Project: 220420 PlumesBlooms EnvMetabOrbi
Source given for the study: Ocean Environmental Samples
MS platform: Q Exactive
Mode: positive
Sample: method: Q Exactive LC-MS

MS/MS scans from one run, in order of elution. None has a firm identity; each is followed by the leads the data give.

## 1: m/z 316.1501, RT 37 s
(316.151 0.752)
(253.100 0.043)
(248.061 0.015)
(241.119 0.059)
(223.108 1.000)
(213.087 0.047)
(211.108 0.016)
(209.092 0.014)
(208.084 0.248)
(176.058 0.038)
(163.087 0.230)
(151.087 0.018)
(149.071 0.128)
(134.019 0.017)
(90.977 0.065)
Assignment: Tentative composition C13H22N3O6+. This ion alone may not settle the call.
Peak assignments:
  m/z 316.151 C13H22N3O6+ precursor
  m/z 241.119 C11H17N2O4+ (loss of C2H5NO2)
  m/z 223.108 C11H15N2O3+ (loss of C2H7NO3)
  m/z 213.087 C9H13N2O4+ (loss of C4H9NO2)
  m/z 208.084 C10H12N2O3+•
  m/z 163.087 C9H11N2O+ (loss of C4H11NO5)
  m/z 149.071 C8H9N2O+ (loss of C5H13NO5)

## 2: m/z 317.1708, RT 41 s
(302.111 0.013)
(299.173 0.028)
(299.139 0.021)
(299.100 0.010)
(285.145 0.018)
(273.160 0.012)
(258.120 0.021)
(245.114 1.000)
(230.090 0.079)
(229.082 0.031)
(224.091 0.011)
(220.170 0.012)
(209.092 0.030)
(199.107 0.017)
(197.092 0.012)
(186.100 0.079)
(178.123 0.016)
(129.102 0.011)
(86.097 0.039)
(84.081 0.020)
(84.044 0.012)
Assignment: Ion C14H25N2O6+, likely [M+H]+ of C14H24N2O6; structure open. Likely class: Carboxylic acids and derivatives.
Peak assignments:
  m/z 245.114 C10H17N2O5+ (loss of C4H8O)

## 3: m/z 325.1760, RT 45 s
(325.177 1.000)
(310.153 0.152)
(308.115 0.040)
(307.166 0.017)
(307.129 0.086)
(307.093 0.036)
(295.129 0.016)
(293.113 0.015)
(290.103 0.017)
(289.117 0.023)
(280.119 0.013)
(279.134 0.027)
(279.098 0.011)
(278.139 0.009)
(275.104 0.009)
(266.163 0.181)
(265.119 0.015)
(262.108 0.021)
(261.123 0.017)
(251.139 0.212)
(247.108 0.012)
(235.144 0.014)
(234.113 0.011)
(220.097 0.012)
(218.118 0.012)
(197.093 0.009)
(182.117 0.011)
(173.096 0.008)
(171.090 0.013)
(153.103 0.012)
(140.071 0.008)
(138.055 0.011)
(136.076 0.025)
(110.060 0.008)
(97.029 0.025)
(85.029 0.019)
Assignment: Tentative composition C16H25N2O5+.
Peak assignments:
  m/z 325.177 C16H25N2O5+ precursor
  m/z 310.153 C15H22N2O5+•
  m/z 307.166 C16H23N2O4+ (loss of H2O)
  m/z 295.129 C14H19N2O5+ (loss of C2H6)
  m/z 280.119 C14H18NO5+ (loss of C2H7N)
  m/z 279.134 C14H19N2O4+ (loss of C2H6O)
  m/z 278.139 C15H20NO4+ (loss of CH5NO)
  m/z 266.163 C14H22N2O3+•
  m/z 265.119 C13H17N2O4+ (loss of C3H8O)
  m/z 262.108 C14H16NO4+ (loss of C2H9NO)
  m/z 261.123 C14H17N2O3+ (loss of C2H8O2)
  m/z 251.139 C13H19N2O3+ (loss of C3H6O2)
  m/z 247.108 C13H15N2O3+ (loss of C3H10O2)
  m/z 235.144 C13H19N2O2+ (loss of C3H6O3)
  m/z 234.113 C13H16NO3+ (loss of C3H9NO2)
  m/z 220.097 C12H14NO3+ (loss of C4H11NO2)
  m/z 218.118 C13H16NO2+ (loss of C3H9NO3)
  m/z 197.093 C9H13N2O3+ (loss of C7H12O2)
  m/z 182.117 C10H16NO2+ (loss of C6H9NO3)
  m/z 153.103 C8H13N2O+ (loss of C8H12O4)
  m/z 138.055 C7H8NO2+ (loss of C9H17NO3)
  m/z 136.076 C8H10NO+ (loss of C8H15NO4)
  m/z 97.029 C5H5O2+
  m/z 85.029 C4H5O2+
